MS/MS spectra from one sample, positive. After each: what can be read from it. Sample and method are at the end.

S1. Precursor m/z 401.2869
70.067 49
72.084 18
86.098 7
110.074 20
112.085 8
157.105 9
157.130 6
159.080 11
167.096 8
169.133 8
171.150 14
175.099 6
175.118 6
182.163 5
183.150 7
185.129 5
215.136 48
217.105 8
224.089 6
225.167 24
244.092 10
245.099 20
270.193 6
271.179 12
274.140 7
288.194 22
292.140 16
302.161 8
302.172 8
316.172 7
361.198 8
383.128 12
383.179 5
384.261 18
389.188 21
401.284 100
Losses from the precursor: NH3 to 384.261. Small ions: 171.150 C9H19N2O+, 86.098 C5H12N+. No formula scored well. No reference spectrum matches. It comes off at 256 s.

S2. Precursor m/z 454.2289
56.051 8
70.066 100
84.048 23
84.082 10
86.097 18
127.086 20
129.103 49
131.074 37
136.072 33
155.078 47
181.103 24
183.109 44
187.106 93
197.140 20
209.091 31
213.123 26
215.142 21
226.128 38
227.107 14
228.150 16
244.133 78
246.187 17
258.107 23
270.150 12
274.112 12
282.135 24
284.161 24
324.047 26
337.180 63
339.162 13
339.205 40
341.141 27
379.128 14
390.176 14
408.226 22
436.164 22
Best ion formula, uncertain: C20H32N5O7+. It comes off at 256 s.
Fragment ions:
  70.066 C4H8N+
  84.082 C5H10N+
  86.097 C5H12N+
  127.086 C6H11N2O+
  129.103 C6H13N2O+
  131.074 C9H9N+•
  136.072 C3H10N3O3+
  183.109 C4H15N4O4+
  197.140 C9H17N4O+
  213.123 C10H17N2O3+
  227.107 C15H15O2+
  228.150 C14H18N3+
  244.133 C15H18NO2+
  258.107 C10H16N3O5+ (C10H16N2O2 lost)
  270.150 C17H20NO2+ (C3H12N4O5 lost)
  282.135 C14H20NO5+ (C6H12N4O2 lost)
  284.161 C13H22N3O4+ (C7H10N2O3 lost)
  390.176 C18H24N5O5+ (C2H8O2 lost)
  408.226 C19H30N5O5+ (CH2O2 lost)

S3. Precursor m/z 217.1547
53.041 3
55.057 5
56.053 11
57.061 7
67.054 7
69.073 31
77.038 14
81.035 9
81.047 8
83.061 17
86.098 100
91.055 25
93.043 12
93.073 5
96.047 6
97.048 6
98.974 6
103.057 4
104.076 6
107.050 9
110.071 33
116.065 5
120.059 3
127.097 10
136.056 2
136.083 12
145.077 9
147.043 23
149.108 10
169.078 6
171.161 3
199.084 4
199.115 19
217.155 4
Composition C10H21N2O3+; not identified further. A better scan would help confirm this. Much of the strong signal is not assigned to this ion. It comes off at 257 s.

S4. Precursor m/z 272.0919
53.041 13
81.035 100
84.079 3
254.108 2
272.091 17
Composition C15H14NO4+; not identified further. A better scan would help confirm this. It comes off at 257 s.
Fragment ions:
  81.035 C5H5O+ (C10H9NO3 lost)
  272.091 precursor

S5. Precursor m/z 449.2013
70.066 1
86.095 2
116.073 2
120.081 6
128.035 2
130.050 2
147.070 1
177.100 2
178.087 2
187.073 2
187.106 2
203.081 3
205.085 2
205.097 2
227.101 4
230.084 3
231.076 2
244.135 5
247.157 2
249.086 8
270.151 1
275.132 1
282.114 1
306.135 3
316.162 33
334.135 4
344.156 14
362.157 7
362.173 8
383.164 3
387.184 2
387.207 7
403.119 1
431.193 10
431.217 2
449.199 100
C19H30N4NaO7+; most likely C19H30N4O7 as [M+Na]+. No structure assigned. Likely class: Polypeptides. Another ion of the same compound would help confirm this. It comes off at 258 s.
Fragment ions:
  70.066 C4H8N+
  86.095 C5H12N+
  120.081 C8H10N+
  128.035 C5H6NO3+
  130.050 C5H8NO3+
  177.100 C8H14N2NaO+
  178.087 C10H12NO2+
  187.073 C10H12NaO2+
  187.106 C6H16N2NaO3+
  205.085 C12H13O3+
  205.097 C11H13N2O2+
  306.135 C16H20NO5+ (C3H10N3NaO2 lost)
  316.162 C15H23N3NaO3+ (C4H7NO4 lost)
  334.135 C14H21N3NaO5+ (C5H9NO2 lost)
  362.173 C18H24N3O5+ (CH6NNaO2 lost)
  431.193 C19H28N4NaO6+ (H2O lost)
  449.199 precursor

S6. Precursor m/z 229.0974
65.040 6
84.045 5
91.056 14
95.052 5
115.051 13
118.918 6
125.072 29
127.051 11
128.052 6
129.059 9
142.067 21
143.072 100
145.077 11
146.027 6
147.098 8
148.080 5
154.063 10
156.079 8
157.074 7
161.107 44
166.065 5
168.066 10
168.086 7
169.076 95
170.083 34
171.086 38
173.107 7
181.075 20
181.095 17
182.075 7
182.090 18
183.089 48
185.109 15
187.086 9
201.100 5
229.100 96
Losses from the precursor: CH4S to 181.095, C2H4O2 to 169.076. Small ions: 173.107 C11H13N2+, 125.072 C6H9N2O+. No formula scored well. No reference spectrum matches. It comes off at 259 s.

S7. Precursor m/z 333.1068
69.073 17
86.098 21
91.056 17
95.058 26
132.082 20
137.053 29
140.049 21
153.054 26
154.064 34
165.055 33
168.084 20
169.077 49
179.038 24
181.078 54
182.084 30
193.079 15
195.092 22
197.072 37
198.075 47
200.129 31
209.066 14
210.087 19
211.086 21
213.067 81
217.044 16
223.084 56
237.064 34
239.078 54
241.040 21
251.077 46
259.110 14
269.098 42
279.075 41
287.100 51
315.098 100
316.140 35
Losses from the precursor: H2O to 315.098, 3 H2O to 279.075. Small ions: 132.082 C9H10N+, 86.098 C5H12N+. No formula scored well. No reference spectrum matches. It comes off at 260 s.

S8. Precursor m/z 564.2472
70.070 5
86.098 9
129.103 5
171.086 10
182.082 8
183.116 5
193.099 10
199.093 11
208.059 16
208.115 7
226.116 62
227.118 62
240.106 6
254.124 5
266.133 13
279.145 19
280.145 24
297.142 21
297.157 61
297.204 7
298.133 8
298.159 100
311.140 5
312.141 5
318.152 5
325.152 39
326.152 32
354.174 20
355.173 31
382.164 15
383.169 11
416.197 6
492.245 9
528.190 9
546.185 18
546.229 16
Best ion formula, uncertain: C25H35N6O9+. What was isolated is the M+1 isotope of that ion. It comes off at 260 s.

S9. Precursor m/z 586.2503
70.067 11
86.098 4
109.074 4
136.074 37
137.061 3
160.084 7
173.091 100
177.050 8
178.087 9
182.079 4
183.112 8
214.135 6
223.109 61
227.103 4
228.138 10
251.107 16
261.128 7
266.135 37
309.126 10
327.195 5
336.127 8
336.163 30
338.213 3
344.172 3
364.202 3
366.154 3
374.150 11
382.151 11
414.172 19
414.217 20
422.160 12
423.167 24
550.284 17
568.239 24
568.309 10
Best ion formula, uncertain: C28H36N5O9+. It comes off at 260 s.
Fragment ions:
  177.050 C5H9N2O5+
  178.087 C10H12NO2+
  183.112 C9H15N2O2+
  214.135 C13H16N3+
  223.109 C11H15N2O3+
  227.103 C10H15N2O4+
  228.138 C15H18NO+
  251.107 C17H15O2+
  261.128 C19H17O+
  266.135 C9H20N3O6+
  327.195 C21H27O3+
  374.150 C22H20N3O3+
  414.172 C26H24NO4+ (C2H12N4O5 lost)
  568.239 C28H34N5O8+ (H2O lost)

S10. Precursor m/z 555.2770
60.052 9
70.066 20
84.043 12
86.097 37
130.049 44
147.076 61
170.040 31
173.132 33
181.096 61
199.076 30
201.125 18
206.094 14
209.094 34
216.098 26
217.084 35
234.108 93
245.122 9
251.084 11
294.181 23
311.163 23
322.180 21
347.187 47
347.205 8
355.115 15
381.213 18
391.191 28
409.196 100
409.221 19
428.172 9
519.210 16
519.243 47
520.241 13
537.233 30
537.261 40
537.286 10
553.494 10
C24H39N6O9+; most likely C24H38N6O9 as [M+H]+. No structure assigned. Likely class: Polypeptides. A better scan would help confirm this. It comes off at 261 s.
Fragment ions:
  70.066 C4H8N+
  86.097 C5H12N+
  130.049 C5H8NO3+
  147.076 C5H11N2O3+
  173.132 C13H17+
  199.076 C13H11O2+
  201.125 C12H15N3+•
  206.094 C12H14O3+•
  209.094 C13H11N3+•
  216.098 C8H14N3O4+
  217.084 C9H9N6O+
  234.108 C8H16N3O5+
  251.084 C20H11+
  294.181 C15H24N3O3+
  311.163 C20H23O3+
  322.180 C21H24NO2+
  355.115 C15H19N2O8+
  391.191 C14H27N6O7+ (C10H12O2 lost)
  409.221 C18H29N6O5+ (C6H10O4 lost)
  520.241 C24H34N5O8+ (H2O + NH3 lost)

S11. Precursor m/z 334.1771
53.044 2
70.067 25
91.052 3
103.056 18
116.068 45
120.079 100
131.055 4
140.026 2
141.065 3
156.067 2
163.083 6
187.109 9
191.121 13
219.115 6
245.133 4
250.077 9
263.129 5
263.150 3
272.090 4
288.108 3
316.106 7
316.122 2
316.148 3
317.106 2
Best ion formula, uncertain: C17H24N3O4+. Another ion of the same compound would help confirm this. It comes off at 262 s.

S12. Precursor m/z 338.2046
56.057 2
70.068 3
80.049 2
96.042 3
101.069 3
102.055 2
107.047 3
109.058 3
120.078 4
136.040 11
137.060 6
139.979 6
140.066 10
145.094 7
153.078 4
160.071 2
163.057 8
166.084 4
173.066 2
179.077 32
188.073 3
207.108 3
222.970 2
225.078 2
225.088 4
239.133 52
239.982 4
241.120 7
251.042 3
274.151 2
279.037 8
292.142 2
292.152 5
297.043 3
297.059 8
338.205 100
Composition C15H29N3NaO4+; not identified further. Another ion of the same compound would help confirm this. It comes off at 262 s.

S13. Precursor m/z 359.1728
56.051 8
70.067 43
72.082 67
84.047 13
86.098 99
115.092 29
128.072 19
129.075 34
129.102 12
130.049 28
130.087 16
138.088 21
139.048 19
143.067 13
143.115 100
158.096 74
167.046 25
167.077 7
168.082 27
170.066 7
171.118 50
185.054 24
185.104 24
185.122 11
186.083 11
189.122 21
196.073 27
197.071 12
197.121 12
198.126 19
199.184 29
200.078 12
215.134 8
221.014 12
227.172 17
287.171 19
Losses from the precursor: C6H10O5 to 197.121. Small ions: 171.118 C13H15+, 158.096 C11H12N+, 130.087 C6H12NO2+. No formula scored well. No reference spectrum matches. It comes off at 263 s.

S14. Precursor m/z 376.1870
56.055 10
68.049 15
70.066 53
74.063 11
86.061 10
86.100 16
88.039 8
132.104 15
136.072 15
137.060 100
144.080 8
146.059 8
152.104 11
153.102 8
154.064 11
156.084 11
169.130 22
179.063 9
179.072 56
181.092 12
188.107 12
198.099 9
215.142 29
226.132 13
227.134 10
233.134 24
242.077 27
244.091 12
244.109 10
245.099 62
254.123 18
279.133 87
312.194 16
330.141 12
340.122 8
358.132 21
Small ions: 88.039 C3H6NO2+, 86.061 C4H8NO+, 70.066 C4H8N+, 68.049 C4H6N+. No formula scored well. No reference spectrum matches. It comes off at 263 s.

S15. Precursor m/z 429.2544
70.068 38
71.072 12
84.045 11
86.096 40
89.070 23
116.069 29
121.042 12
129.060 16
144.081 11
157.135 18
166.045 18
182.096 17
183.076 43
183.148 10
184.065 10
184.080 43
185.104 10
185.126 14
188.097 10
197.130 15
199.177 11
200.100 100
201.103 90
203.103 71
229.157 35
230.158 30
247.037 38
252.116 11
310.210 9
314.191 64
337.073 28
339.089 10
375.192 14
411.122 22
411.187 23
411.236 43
C19H34N5O6+; most likely C19H33N5O6 as [M+H]+. No structure assigned. What was isolated is the M+1 isotope of that ion. It comes off at 263 s.

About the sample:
Source given for the study: vinegar
Mass spectrometer: Agilent 5977B,  TripleTOF5600
Material: commercial vinegar
Dataset: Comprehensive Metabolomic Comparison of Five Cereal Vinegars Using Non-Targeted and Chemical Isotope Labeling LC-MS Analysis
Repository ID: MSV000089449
